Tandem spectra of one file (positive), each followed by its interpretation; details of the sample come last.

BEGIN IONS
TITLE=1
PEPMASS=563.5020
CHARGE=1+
93.0694 34 C7H9+
95.0851 360 C7H11+
97.1008 179 C7H13+
107.0852 37 C8H11+
109.1009 268 C8H13+
111.1165 113 C8H15+
121.1010 155 C9H13+
123.1166 171 C9H15+
125.1322 36 C9H17+
135.1166 139 C10H15+
137.1324 100 C10H17+
139.1117 19 C9H15O+
149.1322 67 C11H17+
151.1478 52 C11H19+
163.1479 37 C12H19+
165.1635 28 C12H21+
177.1633 24 C13H21+
219.2100 31 C16H27+
237.2209 49 C16H29O+
242.2476 20
247.2412 28 C18H31+
251.2370 47 C17H31O+
256.2632 40
265.2526 59 C18H33O+
278.2843 23
284.2942 25
292.2997 30
293.3031 22
297.1121 24
298.1154 32
306.3160 17
324.3257 28
517.2216 38
535.2335 23
544.5479 28
563.5035 999 C36H67O4+ precursor
END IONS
Ion formula probably C36H67O4+. RT = 22.9 min

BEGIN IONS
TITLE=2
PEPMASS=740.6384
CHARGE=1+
236.1274 29
456.4280 221
457.4274 22
474.4313 301
475.4387 32
484.4482 190
485.4502 22
488.5217 12
502.4460 999 C29H60NO5+
503.4384 109
681.5985 12
704.7026 12
721.8372 33
722.7192 133
END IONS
Likely formula C44H85NO7 ([M+H]+, ion C44H86NO7+). Likely class: Glycerolipids. This scan alone may not settle the call. RT = 22.9 min

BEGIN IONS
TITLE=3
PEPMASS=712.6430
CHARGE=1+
144.1017 8
162.1122 9
442.3526 8
460.3991 47 C26H54NO5+
461.4018 6
474.4148 33 C27H56NO5+
488.4304 455 C28H58NO5+
489.4329 63
502.4467 5
712.6436 999 C43H86NO6+ precursor
END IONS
Ion formula probably C43H86NO6+. RT = 22.9 min

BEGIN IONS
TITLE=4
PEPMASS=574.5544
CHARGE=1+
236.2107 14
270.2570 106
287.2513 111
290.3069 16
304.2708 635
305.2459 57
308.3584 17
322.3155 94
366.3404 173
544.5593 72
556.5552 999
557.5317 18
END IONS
Composition C38H72NO2+; not identified further. This scan alone may not settle the call. Much of the strong signal is not assigned to this ion. RT = 22.9 min

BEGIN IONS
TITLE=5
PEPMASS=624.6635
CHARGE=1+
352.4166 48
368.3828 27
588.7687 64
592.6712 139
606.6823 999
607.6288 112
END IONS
Ion formula probably C41H86NO2+. RT = 23.0 min

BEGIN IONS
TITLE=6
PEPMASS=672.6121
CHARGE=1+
95.0850 52 C7H11+
97.1007 39
109.1009 48 C8H13+
111.1165 21
121.1011 27
123.1167 33
135.1168 27
137.1324 17
247.2417 23
252.2683 159 C17H34N+
264.2681 456 C18H34N+
265.2521 207 C18H33O+
270.2789 28
282.2787 999 C18H36NO+
300.2892 374 C18H38NO2+
308.2582 29
309.3147 18
318.2995 62 C18H40NO3+
319.2986 26
322.2728 16
326.2695 19
336.3257 43 C22H42NO+
337.3096 50 C22H41O2+
340.2838 66 C20H38NO3+
354.3361 26
358.2947 21
372.3470 29
378.3362 16
396.3461 45
588.5699 20
590.5872 14
600.5707 39
606.5820 32
618.5812 224 C40H76NO3+ (loss of 3 H2O)
636.5919 425 C40H78NO4+ (loss of 2 H2O)
654.6019 534 C40H80NO5+ (loss of H2O)
END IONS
A weak lead: Cer 40:0;O5, C40H81NO6, [M+H]+. RT = 23.0 min

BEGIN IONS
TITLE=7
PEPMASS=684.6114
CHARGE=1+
95.0851 139 C7H11+
97.1007 65 C7H13+
107.0852 43 C8H11+
109.1008 101 C8H13+
111.1164 48 C8H15+
119.0851 76 C9H11+
121.1010 68 C9H13+
123.1165 56 C9H15+
133.1009 87 C10H13+
135.1165 53 C10H15+
137.1323 40 C10H17+
147.1166 46 C11H15+
149.1319 36
233.2262 41 C17H29+
245.2259 182 C18H29+
250.2524 119 C17H32N+
262.2523 862 C18H32N+
263.2364 253 C18H31O+
278.2478 59 C18H32NO+
280.2628 986 C18H34NO+
296.2579 45 C18H34NO2+
298.2735 486 C18H36NO2+
316.2839 95 C18H38NO3+
333.3150 45 C23H41O+
338.2684 118 C20H36NO3+
350.3413 69 C23H44NO+
351.3248 80 C23H43O2+
356.2791 49 C20H38NO4+
368.3518 41 C23H46NO2+
386.3630 46 C23H48NO3+
410.3612 54 C25H48NO3+
612.5700 71 C41H74NO2+ (loss of H8O4)
618.5807 34
630.5799 300 C41H76NO3+ (loss of 3 H2O)
648.5907 685 C41H78NO4+ (loss of 2 H2O)
666.6021 999 C41H80NO5+ (loss of H2O)
END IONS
A weak lead: Cer 41:1;O5, C41H81NO6, [M+H]+. RT = 23.0 min

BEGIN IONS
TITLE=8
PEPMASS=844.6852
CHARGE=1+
504.3220 12
549.3842 16
550.4063 34
565.4071 14
567.3507 12
588.5445 10
602.5652 29
620.5920 18
638.5973 11
664.6406 15
682.6600 999 C47H86O2+•
683.6754 18
713.7409 58
727.7032 37
728.6609 11
742.7507 32
760.7026 23
786.7820 21
798.7693 15
808.7216 58
809.7436 19
812.8146 16
816.7921 24
826.7536 480
827.7141 63
END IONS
Ion formula probably C48H94NO10+. This scan alone may not settle the call. RT = 23.1 min

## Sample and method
Source given for the study: soil microbial community
Acquired on: LTQ Orbitrap Velos Pro
Preparation in this study: Soil extracted with MPLEx (chloroform/methanol/water); lipid layer analysed by reversed-phase LC-MS/MS (CSH C18, 34 min gradient) on an LTQ Orbitrap Velos Pro, positive mode, HCD and CID.
Time: 10 min after wet-up
Treatment: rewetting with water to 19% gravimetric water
Material: arid grassland soil
Method: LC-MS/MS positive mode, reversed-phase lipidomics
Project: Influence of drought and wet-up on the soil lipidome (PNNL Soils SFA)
